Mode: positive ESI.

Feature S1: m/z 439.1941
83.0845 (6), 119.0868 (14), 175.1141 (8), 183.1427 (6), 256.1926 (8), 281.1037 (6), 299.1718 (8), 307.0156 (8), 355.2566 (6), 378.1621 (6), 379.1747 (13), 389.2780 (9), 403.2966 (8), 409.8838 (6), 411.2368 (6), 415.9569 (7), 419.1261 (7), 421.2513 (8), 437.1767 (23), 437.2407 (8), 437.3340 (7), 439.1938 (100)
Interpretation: Best ion formula, uncertain: C20H32NaO9+. This scan alone may not settle the call. Retention time: 4.4 min.

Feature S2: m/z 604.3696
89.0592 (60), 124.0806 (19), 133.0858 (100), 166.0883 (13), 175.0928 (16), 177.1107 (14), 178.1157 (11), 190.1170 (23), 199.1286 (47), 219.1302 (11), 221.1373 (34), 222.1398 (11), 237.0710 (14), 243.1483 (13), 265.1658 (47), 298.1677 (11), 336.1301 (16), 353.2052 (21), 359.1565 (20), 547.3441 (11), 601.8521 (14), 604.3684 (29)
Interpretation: Best ion formula, uncertain: C30H54NO11+. (p = 0.67). Retention time: 3.8 min.

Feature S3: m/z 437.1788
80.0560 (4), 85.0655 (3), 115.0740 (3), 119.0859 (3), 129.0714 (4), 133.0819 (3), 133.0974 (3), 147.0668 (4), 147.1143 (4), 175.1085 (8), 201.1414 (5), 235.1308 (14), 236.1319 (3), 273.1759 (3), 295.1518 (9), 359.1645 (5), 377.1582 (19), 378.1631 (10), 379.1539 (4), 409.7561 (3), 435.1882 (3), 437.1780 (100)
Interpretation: Mass differences fit C2H4O2 to 377.1582. Assigned ions: 235.1308 C12H20NaO3+, 175.1085 C10H16NaO+. Best ion formula, uncertain: C20H30NaO9+. Retention time: 4.4 min.

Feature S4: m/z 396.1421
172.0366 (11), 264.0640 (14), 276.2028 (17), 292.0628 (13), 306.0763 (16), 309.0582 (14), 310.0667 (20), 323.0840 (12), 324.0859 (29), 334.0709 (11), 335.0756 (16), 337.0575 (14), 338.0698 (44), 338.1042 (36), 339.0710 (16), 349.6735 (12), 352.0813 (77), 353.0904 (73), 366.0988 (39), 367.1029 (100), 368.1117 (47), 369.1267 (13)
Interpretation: Mass differences fit C2H4 to 368.1117. Tentative formulas, best first: C22H22NO6+ (59% of fragment height). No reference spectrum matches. Retention time: 4.3 min.

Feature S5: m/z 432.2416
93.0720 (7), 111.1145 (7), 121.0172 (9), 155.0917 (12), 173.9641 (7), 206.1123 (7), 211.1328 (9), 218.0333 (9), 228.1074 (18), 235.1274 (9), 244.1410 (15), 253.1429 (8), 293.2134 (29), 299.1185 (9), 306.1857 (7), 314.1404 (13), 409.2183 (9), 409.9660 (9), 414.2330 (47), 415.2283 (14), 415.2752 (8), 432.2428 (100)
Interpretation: Small ions: 155.0917 C6H11N4O+. No confident formula. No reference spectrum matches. Retention time: 4.3 min.

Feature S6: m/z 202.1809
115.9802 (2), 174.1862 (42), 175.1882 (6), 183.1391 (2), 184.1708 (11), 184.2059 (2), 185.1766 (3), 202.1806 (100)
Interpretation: Mass differences fit H2O to 184.1708, CO to 174.1862. The ion is C11H24NO2+. This scan alone may not settle the call. Retention time: 4.5 min.

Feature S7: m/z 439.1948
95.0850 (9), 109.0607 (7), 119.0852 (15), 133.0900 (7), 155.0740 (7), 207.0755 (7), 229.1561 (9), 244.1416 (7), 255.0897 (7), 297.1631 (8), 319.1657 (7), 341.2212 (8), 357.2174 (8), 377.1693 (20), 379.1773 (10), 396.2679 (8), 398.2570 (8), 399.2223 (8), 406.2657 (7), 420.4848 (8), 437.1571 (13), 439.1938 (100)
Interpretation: Best ion formula, uncertain: C20H32NaO9+. This scan alone may not settle the call. Retention time: 4.5 min.

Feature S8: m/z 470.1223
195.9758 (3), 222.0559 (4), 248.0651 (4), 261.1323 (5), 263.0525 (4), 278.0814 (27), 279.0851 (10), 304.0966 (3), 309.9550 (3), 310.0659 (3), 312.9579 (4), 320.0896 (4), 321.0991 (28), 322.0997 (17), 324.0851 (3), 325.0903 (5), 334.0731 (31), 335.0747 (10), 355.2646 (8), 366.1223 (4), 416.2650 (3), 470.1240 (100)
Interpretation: Tentative formulas, best first: C19H24N3O9S+ (84% of fragment height). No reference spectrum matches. Retention time: 4.2 min.

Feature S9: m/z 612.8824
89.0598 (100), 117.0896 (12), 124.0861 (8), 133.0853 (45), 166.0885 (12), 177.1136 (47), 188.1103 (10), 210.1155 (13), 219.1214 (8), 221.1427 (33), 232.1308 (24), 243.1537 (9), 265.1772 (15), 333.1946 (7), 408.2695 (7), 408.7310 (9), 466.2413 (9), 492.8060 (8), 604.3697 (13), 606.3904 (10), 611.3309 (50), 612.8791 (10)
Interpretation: Small ions: 124.0861 C6H10N3+, 89.0598 C4H9O2+. Possible markers: 89.0598 (polyethylene glycol unit). No confident formula. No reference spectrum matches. Retention time: 3.8 min.

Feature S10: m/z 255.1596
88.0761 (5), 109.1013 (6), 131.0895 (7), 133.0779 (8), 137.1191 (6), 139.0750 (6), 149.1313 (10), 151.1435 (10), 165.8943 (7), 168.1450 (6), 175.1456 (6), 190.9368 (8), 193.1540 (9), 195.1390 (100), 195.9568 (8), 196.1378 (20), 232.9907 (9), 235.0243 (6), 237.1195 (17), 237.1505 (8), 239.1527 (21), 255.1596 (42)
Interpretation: Mass differences fit C2H4O2 to 195.1390. Best ion formula, uncertain: C14H23O4+. Retention time: 4.6 min.

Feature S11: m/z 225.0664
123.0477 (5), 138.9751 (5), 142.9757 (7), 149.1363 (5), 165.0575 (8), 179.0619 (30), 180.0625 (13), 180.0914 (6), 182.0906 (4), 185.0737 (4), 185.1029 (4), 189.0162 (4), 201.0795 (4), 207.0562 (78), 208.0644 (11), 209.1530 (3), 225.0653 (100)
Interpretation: Mass differences fit H2O to 207.0562. The ion is C13H9N2O2+. This scan alone may not settle the call. Retention time: 4.1 min.

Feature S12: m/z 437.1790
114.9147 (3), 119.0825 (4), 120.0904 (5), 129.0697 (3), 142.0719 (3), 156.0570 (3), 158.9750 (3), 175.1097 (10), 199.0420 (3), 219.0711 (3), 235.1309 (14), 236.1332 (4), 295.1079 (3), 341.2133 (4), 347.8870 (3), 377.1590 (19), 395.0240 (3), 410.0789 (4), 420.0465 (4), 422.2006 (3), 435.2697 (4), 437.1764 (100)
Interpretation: Mass differences fit C2H4O2 to 377.1590. Best ion formula, uncertain: C20H30NaO9+. Retention time: 4.4 min.

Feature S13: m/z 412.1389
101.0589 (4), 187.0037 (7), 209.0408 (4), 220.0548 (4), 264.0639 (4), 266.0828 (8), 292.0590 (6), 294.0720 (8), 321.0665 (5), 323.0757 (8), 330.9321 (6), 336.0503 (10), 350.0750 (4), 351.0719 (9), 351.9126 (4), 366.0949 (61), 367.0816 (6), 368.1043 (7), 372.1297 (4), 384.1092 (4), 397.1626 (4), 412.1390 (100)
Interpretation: Mass differences fit C2H7N to 367.0816, C2H6O to 366.0949. Best ion formula, uncertain: C22H22NO7+. This scan alone may not settle the call. (p = 0.79). Retention time: 4.6 min.
Ranked candidates for C22H21NO7 [M+H]+: CCOC(=O)CCc1c(C)c2ccc(OCc3ccc([N+](=O)[O-])cc3)cc2oc1=O, p=0.06; CCOC12C(=O)c3ccc(OC)c(OC)c3C(=O)N1CCc1cc3c(cc12)OCO3 (in silico), p=0.04; none of these, p=0.90

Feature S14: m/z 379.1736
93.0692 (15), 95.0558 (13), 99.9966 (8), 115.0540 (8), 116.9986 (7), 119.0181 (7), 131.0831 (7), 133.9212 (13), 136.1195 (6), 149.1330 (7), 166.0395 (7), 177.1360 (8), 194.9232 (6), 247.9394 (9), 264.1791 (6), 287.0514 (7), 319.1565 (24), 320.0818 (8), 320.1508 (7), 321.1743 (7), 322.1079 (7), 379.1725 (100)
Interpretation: Best ion formula, uncertain: C20H27O7+. This scan alone may not settle the call. Retention time: 4.6 min.

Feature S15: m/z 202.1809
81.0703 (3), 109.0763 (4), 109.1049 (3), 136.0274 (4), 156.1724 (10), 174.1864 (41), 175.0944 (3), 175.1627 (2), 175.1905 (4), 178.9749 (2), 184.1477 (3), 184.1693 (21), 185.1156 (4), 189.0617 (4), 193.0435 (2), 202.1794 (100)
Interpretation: Mass differences fit H2O to 184.1693, CO to 174.1864. The ion is C11H24NO2+. This scan alone may not settle the call. Retention time: 4.5 min.

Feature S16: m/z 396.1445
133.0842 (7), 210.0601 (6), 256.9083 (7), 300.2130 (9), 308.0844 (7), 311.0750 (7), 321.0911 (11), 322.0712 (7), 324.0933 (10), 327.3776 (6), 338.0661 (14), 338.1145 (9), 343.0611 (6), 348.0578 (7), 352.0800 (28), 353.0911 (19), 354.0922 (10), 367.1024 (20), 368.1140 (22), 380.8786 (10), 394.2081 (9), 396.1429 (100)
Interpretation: Mass differences fit C2H4 to 368.1140. Tentative formulas, best first: C22H22NO6+ (41% of fragment height). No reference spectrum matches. Retention time: 4.2 min.

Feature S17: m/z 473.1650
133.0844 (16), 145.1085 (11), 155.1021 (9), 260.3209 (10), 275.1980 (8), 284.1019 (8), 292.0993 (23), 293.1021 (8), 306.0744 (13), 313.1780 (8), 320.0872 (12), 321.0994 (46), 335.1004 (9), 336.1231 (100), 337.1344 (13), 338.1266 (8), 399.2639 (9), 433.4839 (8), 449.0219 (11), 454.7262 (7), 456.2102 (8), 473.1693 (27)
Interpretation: No confident formula. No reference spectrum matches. Retention time: 4.0 min.

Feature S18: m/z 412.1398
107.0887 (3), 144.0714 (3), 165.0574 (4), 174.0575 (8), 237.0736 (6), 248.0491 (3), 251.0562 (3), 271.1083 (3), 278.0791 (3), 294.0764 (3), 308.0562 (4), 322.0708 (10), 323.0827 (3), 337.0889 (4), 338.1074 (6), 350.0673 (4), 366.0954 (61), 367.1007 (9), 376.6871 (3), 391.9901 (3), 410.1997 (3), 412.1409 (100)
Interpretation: Best ion formula, uncertain: C22H22NO7+. (p = 0.80). Retention time: 4.6 min.
Ranked candidates for C22H21NO7 [M+H]+: CCOC(=O)CCc1c(C)c2ccc(OCc3ccc([N+](=O)[O-])cc3)cc2oc1=O, p=0.09; CCOC12C(=O)c3ccc(OC)c(OC)c3C(=O)N1CCc1cc3c(cc12)OCO3 (in silico), p=0.05; none of these, p=0.86

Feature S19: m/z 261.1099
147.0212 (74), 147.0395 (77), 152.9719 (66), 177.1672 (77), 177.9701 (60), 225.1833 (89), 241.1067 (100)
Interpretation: The ion is C13H18NaO4+. Another ion of the same compound would help confirm this. Retention time: 4.2 min.

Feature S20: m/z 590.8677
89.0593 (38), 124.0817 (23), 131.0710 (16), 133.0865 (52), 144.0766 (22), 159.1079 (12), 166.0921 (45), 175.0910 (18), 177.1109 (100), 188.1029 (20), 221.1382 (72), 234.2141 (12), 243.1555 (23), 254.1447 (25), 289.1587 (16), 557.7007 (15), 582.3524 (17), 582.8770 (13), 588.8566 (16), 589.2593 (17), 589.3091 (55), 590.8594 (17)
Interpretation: Small ions: 133.0865 C6H13O3+, 131.0710 C6H11O3+, 89.0593 C4H9O2+. Possible markers: 133.0865 (polyethylene glycol unit), 89.0593 (polyethylene glycol unit). No confident formula. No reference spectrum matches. Retention time: 3.7 min.

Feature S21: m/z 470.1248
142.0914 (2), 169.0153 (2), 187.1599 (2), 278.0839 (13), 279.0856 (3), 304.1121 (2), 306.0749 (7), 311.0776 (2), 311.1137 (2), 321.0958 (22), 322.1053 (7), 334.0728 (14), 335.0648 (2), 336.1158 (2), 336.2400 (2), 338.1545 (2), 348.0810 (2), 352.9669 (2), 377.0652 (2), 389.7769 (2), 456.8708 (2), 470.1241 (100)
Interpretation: No confident formula. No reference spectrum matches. Retention time: 4.2 min.

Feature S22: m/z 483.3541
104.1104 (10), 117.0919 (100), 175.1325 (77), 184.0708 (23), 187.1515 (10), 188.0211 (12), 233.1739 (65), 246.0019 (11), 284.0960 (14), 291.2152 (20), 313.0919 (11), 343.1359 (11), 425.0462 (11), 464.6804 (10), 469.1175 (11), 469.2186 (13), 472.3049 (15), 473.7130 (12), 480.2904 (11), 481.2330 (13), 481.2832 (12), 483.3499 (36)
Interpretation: Best ion formula, uncertain: C24H51O9+. Retention time: 4.5 min.

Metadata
Source: Homo sapiens
MS platform: maXis
Study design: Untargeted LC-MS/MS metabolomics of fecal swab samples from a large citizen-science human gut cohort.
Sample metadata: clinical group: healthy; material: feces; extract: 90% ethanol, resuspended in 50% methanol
Dataset: AmericanGut3K dataset
Tags: Fecal
